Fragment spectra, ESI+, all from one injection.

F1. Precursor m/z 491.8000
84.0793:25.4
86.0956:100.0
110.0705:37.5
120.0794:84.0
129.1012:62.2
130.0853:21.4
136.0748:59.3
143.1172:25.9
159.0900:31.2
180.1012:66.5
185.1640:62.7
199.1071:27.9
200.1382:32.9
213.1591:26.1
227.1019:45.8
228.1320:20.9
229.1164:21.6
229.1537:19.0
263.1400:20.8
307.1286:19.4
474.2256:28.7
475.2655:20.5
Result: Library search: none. No confident formula. Small ions: 159.0900 C10H11N2+, 143.1172 C7H15N2O+, 136.0748 C8H10NO+, 130.0853 C6H12NO2+, 129.1012 C6H13N2O+, 86.0956 C5H12N+, 84.0793 C5H10N+. Commonly read as 159.0900 (tryptophan immonium), 136.0748 (tyrosine immonium), 86.0956 (leucine or isoleucine immonium), though other structures fit. Retention 188 s.

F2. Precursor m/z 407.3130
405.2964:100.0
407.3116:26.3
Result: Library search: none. Candidate ion formulas, none certain: C25H43O4+ (score 0.14, explains 53%). Retention 424 s.

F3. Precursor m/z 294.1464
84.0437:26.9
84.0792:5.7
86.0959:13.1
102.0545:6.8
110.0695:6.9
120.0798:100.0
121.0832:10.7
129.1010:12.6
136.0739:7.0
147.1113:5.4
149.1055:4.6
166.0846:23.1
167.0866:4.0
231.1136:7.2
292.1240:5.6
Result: Ion formula probably C17H21NNaO2+. Retention 58 s.
Peaks:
m/z 84.0437 C4H6NO+
m/z 84.0792 C5H10N+
m/z 86.0959 C5H12N+
m/z 102.0545 C4H8NO2+
m/z 136.0739 C8H10NO+
m/z 166.0846 C9H12NO2+

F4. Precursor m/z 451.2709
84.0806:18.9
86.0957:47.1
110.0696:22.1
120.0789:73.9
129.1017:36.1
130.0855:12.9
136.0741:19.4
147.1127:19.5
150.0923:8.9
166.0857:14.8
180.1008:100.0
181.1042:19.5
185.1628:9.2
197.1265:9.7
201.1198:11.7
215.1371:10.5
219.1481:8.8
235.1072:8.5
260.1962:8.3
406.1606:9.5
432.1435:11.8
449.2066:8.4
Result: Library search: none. No confident formula. Small ions: 166.0857 C9H12NO2+, 130.0855 C6H12NO2+, 129.1017 C6H13N2O+, 110.0696 C5H8N3+, 86.0957 C5H12N+, 84.0806 C5H10N+. Commonly read as 110.0696 (histidine immonium), 86.0957 (leucine or isoleucine immonium), 84.0806 (lysine or pipecolate immonium), though other structures fit. Retention 185 s.

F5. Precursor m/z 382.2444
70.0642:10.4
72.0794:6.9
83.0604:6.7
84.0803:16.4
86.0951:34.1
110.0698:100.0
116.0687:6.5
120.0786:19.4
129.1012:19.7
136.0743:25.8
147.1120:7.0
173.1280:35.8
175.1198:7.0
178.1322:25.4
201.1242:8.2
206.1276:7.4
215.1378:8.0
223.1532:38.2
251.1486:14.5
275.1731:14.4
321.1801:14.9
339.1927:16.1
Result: Likely formula C18H31N5O4 ([M+H]+, ion C18H32N5O4+). Class: Polypeptides. Retention 136 s.
Candidates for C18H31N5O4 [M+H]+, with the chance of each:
CCC(C)C(NC(=O)C(NC(=O)C(N)Cc1cnc[nH]1)C(C)CC)C(=O)O (0.07)
CCC(C)C(NC(=O)C(N)Cc1cnc[nH]1)C(=O)NC(CC(C)C)C(=O)O (0.03)
something else (0.90)
Peaks:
m/z 70.0642 C4H8N+
m/z 72.0794 C4H10N+
m/z 83.0604 C4H7N2+
m/z 84.0803 C5H10N+
m/z 86.0951 C5H12N+
m/z 110.0698 C5H8N3+
m/z 129.1012 C6H13N2O+
m/z 136.0743 C8H10NO+
m/z 147.1120 C6H15N2O2+
m/z 173.1280 C8H17N2O2+
m/z 178.1322 C10H16N3+
m/z 206.1276 C11H16N3O+
m/z 215.1378 C10H19N2O3+
m/z 223.1532 C11H19N4O+
m/z 251.1486 C12H19N4O2+
m/z 275.1731 C16H23N2O2+

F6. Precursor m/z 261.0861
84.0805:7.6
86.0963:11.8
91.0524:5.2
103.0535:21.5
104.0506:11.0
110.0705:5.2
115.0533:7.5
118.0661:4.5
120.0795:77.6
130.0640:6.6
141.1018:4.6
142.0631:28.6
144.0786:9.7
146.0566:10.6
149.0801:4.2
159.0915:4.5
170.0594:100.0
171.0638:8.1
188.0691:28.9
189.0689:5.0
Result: Ion formula probably C13H13N2O4+. Retention 100 s.
Candidates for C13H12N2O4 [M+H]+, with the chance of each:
O=CC(=O)NC(Cc1c[nH]c2ccccc12)C(=O)O (in silico) (0.17)
something else (0.83)
Peaks:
m/z 103.0535 C8H7+
m/z 115.0533 C9H7+
m/z 130.0640 C9H8N+
m/z 142.0631 C10H8N+
m/z 170.0594 C11H8NO+
m/z 188.0691 C11H10NO2+

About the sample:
Source: Homo sapiens
Mass spectrometer: maXis
Sample metadata: method: positive polarity, maXis Q-TOF; material: homogenized human fecal material
Dataset: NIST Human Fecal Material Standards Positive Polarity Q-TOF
